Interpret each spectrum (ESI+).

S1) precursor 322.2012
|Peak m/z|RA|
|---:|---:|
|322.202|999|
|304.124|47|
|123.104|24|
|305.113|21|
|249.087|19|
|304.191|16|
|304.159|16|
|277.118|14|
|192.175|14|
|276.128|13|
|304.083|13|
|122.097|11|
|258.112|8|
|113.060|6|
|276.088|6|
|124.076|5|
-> Small ions: 124.076 C7H10NO+, 122.097 C8H12N+, 113.060 C6H9O2+. No confident formula. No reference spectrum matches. Retention time: 135 s.

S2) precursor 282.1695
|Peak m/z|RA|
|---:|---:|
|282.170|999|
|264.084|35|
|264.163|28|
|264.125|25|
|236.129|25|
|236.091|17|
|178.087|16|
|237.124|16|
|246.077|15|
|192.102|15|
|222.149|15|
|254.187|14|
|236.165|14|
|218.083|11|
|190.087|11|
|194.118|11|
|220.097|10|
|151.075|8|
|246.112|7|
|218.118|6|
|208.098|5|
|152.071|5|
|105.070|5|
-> Small ions: 152.071 C8H10NO2+, 105.070 C8H9+. No confident formula. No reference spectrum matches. Retention time: 136 s.

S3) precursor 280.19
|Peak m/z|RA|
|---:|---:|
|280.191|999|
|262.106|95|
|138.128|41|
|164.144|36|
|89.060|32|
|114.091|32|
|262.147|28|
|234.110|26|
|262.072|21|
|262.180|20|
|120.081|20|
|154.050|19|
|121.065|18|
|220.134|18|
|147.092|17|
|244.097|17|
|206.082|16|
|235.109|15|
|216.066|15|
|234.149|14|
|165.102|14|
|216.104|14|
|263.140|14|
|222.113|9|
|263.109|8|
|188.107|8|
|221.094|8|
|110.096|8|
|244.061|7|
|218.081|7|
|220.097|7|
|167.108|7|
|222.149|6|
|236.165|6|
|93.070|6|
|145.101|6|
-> Small ions: 164.144 C11H18N+, 154.050 C7H8NO3+, 138.128 C9H16N+, 121.065 C8H9O+, 120.081 C8H10N+, 114.091 C6H12NO+, 110.096 C7H12N+, 93.070 C7H9+, 89.060 C4H9O2+. No confident formula. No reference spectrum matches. Retention time: 137 s.

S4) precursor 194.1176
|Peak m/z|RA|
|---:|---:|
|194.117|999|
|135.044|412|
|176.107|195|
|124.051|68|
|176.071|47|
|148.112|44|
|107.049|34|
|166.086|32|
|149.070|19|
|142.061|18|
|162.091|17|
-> Small ions: 148.112 C10H14N+, 124.051 C5H6N3O+, 107.049 C7H7O+. No confident formula. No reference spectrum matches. Retention time: 138 s.

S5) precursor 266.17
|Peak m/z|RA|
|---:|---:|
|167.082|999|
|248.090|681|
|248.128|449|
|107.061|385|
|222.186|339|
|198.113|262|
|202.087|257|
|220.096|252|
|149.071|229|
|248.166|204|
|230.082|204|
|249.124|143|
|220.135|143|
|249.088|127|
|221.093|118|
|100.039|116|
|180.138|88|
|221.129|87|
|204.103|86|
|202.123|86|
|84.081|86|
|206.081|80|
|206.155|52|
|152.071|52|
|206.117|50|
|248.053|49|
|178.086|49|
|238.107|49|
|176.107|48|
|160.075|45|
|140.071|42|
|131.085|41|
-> Small ions: 107.061 C6H7N2+, 84.081 C5H10N+. No confident formula. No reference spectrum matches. Retention time: 140 s.

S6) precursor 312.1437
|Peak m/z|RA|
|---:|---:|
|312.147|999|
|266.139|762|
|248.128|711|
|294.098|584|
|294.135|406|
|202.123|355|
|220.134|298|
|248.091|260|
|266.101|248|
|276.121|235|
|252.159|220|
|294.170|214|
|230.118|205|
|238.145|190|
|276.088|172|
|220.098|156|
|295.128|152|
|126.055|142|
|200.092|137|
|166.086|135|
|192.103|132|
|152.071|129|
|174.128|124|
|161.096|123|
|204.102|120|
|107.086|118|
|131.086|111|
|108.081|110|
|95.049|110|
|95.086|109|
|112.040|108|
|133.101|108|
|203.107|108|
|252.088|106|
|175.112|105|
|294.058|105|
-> Small ions: 174.128 C12H16N+, 152.071 C8H10NO2+, 131.086 C10H11+, 126.055 C6H8NO2+, 112.040 C5H6NO2+, 108.081 C7H10N+, 107.086 C8H11+, 95.086 C7H11+, 95.049 C6H7O+. No confident formula. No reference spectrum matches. Retention time: 140 s.

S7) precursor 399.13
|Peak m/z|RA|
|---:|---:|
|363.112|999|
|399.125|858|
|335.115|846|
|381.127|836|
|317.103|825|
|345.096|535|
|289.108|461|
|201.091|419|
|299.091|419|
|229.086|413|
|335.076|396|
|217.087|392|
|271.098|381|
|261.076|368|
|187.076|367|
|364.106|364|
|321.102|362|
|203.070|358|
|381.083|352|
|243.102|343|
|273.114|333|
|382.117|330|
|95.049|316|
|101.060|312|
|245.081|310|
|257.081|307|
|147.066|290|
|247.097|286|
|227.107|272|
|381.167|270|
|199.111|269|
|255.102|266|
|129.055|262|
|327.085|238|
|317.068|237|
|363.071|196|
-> Probably not a sample metabolite as such: calcium adduct ion, CaC15H28O8Na+. Retention time: 140 s.

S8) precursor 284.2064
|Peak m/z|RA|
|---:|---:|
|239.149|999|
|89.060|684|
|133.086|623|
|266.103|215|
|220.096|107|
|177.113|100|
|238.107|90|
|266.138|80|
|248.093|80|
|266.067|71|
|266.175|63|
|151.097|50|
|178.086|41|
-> Small ions: 151.097 C6H15O4+. No confident formula. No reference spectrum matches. Retention time: 144 s.

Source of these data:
Source given for the study: environmental samples
MS platform: Q Exactive
Sample metadata: method: C18 reverse phase, positive ESI, Q Exactive; material: seawater dissolved organic matter; extract: PPL solid-phase extraction, methanol elution
Data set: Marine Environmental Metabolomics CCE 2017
